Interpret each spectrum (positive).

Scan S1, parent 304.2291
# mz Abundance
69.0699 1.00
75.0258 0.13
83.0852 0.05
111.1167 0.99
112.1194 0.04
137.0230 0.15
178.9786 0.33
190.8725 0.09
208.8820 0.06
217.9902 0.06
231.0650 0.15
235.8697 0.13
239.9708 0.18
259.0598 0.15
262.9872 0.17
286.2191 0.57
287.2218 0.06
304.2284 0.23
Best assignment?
Losses from the precursor: H2O to 286.2191. Low-mass fragments fit 111.1167 C8H15+, 69.0699 C5H9+. Candidate ion formulas, none certain: C16H34NO2S+, score 0.11. Retention 3.8 min.

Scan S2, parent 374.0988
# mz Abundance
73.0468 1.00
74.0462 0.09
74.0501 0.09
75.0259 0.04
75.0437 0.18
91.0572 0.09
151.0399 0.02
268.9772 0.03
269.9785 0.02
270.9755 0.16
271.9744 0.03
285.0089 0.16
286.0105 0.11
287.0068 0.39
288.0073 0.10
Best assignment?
Likely metal adduct ion. Retention 3.8 min.

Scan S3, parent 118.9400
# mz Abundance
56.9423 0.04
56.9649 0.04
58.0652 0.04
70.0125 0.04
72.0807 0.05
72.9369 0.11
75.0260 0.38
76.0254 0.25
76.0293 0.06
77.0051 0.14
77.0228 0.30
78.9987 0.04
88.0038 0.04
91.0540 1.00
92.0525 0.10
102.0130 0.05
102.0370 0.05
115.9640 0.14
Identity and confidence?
Unassigned. Retention 3.8 min.

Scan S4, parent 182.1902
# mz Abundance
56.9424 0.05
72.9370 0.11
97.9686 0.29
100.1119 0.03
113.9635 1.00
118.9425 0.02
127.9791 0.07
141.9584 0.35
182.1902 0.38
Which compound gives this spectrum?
Ion formula probably C12H24N+. This ion alone may not settle the call. Some main peaks are unassigned, so the spectrum may be mixed. Retention 3.6 min.

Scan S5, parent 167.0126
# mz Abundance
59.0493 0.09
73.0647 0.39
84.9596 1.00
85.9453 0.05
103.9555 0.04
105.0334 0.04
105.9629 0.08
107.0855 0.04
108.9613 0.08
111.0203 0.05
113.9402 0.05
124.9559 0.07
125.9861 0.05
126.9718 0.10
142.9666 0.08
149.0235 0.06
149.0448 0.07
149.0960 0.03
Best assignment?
Low-mass fragments fit 59.0493 C3H7O+. Retention 3.3 min.

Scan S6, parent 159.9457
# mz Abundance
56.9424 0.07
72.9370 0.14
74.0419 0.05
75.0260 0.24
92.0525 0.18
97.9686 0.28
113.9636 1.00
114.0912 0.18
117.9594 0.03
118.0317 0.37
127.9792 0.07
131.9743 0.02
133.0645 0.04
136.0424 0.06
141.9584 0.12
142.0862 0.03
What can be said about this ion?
Likely inorganic or metal-containing ion. Retention 3.1 min.

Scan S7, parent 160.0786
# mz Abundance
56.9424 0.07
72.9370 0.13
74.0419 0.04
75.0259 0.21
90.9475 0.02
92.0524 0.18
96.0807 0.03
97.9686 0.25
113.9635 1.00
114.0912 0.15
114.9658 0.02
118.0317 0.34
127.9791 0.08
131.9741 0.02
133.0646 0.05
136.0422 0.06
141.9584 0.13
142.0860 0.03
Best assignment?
Losses from the precursor: C3H6 to 118.0317. Low-mass fragments fit 114.0912 C6H12NO+. Retention 3.1 min.

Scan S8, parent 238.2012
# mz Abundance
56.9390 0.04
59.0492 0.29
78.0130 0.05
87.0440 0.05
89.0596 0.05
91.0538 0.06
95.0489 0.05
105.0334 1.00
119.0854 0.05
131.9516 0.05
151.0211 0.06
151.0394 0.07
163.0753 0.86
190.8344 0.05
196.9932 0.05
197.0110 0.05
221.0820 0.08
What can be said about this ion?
No annotation. Retention 3.4 min.

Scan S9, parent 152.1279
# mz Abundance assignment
59.0493 0.04 C3H7O+
73.0647 1.00 C4H9O+
74.0679 0.04
89.0596 0.61 C4H9O2+
90.0632 0.02
93.0334 0.02
93.0699 0.04
107.0853 0.04
111.0441 0.02
111.9681 0.05
117.0909 0.20 C6H13O2+
123.0440 0.03
125.0598 0.04
135.1014 0.43 C6H15O3+
136.1049 0.02
Annotation?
[M+NH4]+ of C6H14O3; best candidate, uncertain: 2-(2-Ethoxyethoxy)ethanol, CCOCCOCCO. Retention 3.1 min.
Possible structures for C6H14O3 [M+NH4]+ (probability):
- 0.50 2-(2-Ethoxyethoxy)ethanol, CCOCCOCCO
- 0.50 none of these

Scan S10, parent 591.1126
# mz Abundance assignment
123.0441 0.26 C7H7O2+
137.0231 0.10 C7H5O3+
153.0182 1.00 C7H5O4+
231.0658 0.28 C13H11O4+
241.0502 0.25 C14H9O4+
247.0605 0.26 C13H11O5+
257.0446 0.19 C14H9O5+
259.0610 0.32
269.0435 0.41 C15H9O5+
273.0397 0.25 C14H9O6+
285.0401 0.24 C15H9O6+
287.0554 0.30 C15H11O6+
289.0339 0.10 C14H9O7+
313.0339 0.90 C16H9O7+
329.0292 0.20 C16H9O8+
375.0494 0.11 C21H11O7+
393.0609 0.40 C21H13O8+
421.0573 0.24
What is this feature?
Tentatively manniflavanone, O=C1c2c(O)cc(O)c(C3C(=O)c4c(O)cc(O)cc4OC3c3ccc(O)c(O)c3)c2OC(c2ccc(O)c(O)c2)C1O or a related isomer (C30H22O13, [M+H]+). Retention 3.5 min.
Possible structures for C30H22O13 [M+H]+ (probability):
- 0.19 manniflavanone, O=C1c2c(O)cc(O)c(C3C(=O)c4c(O)cc(O)cc4OC3c3ccc(O)c(O)c3)c2OC(c2ccc(O)c(O)c2)C1O
- 0.08 O=C1c2c(cc(O)c(C3C(=O)c4c(O)cc(O)cc4OC3c3ccc(O)c(O)c3)c2O)OC(c2ccc(O)c(O)c2)C1O
- 0.73 none of these

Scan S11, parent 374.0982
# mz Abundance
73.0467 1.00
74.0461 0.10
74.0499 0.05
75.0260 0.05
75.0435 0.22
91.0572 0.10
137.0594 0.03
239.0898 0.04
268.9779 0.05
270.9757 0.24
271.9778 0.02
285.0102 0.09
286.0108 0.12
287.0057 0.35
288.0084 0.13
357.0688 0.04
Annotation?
Likely metal adduct ion. Retention 3.5 min.

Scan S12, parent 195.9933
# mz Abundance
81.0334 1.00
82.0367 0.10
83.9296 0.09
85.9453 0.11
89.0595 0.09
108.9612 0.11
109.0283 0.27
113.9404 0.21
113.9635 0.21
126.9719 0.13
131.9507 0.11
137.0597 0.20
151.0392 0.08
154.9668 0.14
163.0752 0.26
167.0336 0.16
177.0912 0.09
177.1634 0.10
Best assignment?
Unknown. Retention 3.3 min.

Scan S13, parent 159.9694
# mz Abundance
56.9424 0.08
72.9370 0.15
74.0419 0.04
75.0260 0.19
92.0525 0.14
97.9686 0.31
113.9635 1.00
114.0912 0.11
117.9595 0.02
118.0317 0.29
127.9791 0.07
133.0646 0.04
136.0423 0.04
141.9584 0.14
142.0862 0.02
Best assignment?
Likely inorganic or metal-containing ion. Retention 3.4 min.

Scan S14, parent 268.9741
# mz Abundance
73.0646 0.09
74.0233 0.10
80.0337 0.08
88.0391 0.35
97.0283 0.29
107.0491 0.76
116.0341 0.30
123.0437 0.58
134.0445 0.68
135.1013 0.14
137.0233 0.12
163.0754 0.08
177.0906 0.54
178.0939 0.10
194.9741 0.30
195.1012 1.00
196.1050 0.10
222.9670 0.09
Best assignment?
Losses from the precursor: C2H2O3 to 194.9741. Retention 3.6 min.

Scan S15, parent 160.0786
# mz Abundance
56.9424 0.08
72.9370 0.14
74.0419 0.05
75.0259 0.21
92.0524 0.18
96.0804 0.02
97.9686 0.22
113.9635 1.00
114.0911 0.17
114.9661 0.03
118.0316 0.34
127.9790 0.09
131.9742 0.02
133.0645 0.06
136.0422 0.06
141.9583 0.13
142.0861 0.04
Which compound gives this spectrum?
Losses from the precursor: C3H6 to 118.0316. Low-mass fragments fit 114.0911 C6H12NO+. Retention 3.8 min.

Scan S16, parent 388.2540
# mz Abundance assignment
73.0465 0.10
89.0596 1.00 C4H9O2+
101.0595 0.07 C5H9O2+
111.0437 0.30 C6H7O2+
129.0549 0.09 C6H9O3+
133.0857 0.55 C6H13O3+
149.0450 0.14 C5H9O5+
149.8361 0.08
163.0059 0.07
177.1112 0.06 C8H17O4+
223.0635 0.32
225.0430 0.38
281.0526 0.12
332.4115 0.07
Identity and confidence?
[M+NH4]+ of C16H34O9; best candidate, uncertain: Octaethylene glycol, OCCOCCOCCOCCOCCOCCOCCOCCO. Retention 3.9 min.
Possible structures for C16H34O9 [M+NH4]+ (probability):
- 0.58 Octaethylene glycol, OCCOCCOCCOCCOCCOCCOCCOCCO
- 0.42 none of these

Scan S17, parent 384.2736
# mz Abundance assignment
105.0324 0.06
135.0431 0.07 C8H7O2+
146.0811 1.00 C6H12NO3+
157.0836 0.09
163.0395 0.11 C9H7O3+
167.0704 0.13 C9H11O3+
203.8907 0.07
What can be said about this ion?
Ion formula probably C21H38NO5+. Class: Carboxylic acids and derivatives. Retention 3.6 min.

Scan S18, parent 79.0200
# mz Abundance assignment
56.9648 0.02
61.0108 0.21 C2H5S+
62.0186 0.04
62.9899 0.02
63.9978 0.61
79.0211 1.00 precursor
What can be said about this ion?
The ion is C2H7OS+. Retention 3.0 min.
Possible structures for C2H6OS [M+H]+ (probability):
- 0.15 Dimethyl sulfoxide, C[S+](C)[O-]
- 0.07 2-Mercaptoethanol, OCCS
- 0.04 methylsulfanyloxymethane, COSC
- 0.04 C=S(C)O
- 0.04 1-sulfanylethanol, CC(O)S
- 0.66 none of these

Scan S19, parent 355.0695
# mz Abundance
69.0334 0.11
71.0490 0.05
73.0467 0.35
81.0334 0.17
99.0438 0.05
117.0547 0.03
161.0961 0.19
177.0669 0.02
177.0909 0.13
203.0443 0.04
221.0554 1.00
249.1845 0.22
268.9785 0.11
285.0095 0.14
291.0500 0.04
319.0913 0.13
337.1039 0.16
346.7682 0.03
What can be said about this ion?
Low-mass fragments fit 81.0334 C5H5O+, 71.0490 C4H7O+, 69.0334 C4H5O+. Retention 3.8 min.

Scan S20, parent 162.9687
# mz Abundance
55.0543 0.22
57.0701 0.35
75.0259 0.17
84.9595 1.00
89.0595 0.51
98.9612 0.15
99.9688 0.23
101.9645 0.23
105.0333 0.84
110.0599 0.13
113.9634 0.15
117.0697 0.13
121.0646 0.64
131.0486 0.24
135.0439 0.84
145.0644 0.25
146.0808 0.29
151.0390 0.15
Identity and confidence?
Unassigned. Retention 3.3 min.

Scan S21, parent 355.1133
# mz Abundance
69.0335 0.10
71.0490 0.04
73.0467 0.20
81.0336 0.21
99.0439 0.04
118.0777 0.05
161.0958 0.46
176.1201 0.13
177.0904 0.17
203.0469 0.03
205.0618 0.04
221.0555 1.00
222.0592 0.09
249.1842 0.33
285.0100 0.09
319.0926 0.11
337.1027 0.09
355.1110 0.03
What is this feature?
Losses from the precursor: 2 H2O to 319.0926. Low-mass fragments fit 81.0336 C5H5O+, 69.0335 C4H5O+. Retention 3.6 min.

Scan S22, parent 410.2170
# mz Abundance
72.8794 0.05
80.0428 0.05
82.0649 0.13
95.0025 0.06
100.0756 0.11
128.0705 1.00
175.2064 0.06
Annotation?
Low-mass fragments fit 128.0705 C6H10NO2+, 100.0756 C5H10NO+, 82.0649 C5H8N+. Candidate ion formulas, none certain: C21H32NO7+, score 0.53. Retention 3.4 min.

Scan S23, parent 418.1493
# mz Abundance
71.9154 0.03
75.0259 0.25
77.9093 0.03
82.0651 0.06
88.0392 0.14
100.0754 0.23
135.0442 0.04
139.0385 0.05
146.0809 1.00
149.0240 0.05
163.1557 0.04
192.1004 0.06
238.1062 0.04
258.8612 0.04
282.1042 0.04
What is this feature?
Low-mass fragments fit 146.0809 C6H12NO3+, 100.0754 C5H10NO+, 88.0392 C3H6NO2+, 82.0651 C5H8N+. Retention 3.5 min.

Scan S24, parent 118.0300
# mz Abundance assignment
56.9423 0.02
59.0494 0.08 C3H7O+
62.9898 0.02
72.0806 0.03
72.9370 0.04
73.0647 0.02
75.0260 1.00 C3H7S+
76.0254 0.13
76.0293 0.04
77.0053 0.04 C2H5OS+
77.0229 0.08
89.0419 0.06
89.0596 0.06
91.0542 0.21
92.0525 0.03
93.0365 0.11
100.1119 0.02
107.0521 0.03
Identity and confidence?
Ion formula probably C4H8NOS+. Retention 3.0 min.

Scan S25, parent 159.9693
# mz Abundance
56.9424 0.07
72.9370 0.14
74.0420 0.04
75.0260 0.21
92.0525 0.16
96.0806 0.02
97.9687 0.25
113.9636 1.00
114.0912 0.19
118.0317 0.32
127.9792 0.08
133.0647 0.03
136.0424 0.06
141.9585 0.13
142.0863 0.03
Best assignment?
Likely inorganic or metal-containing ion. Retention 2.9 min.

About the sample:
Organisms in the study include: Bacteria, Fungi
Instrument: Q Exactive Plus
This injection: material: wood shavings extract; extract: 50% methanol soak; method: reverse phase LC-MS/MS, Q Exactive Plus
Title: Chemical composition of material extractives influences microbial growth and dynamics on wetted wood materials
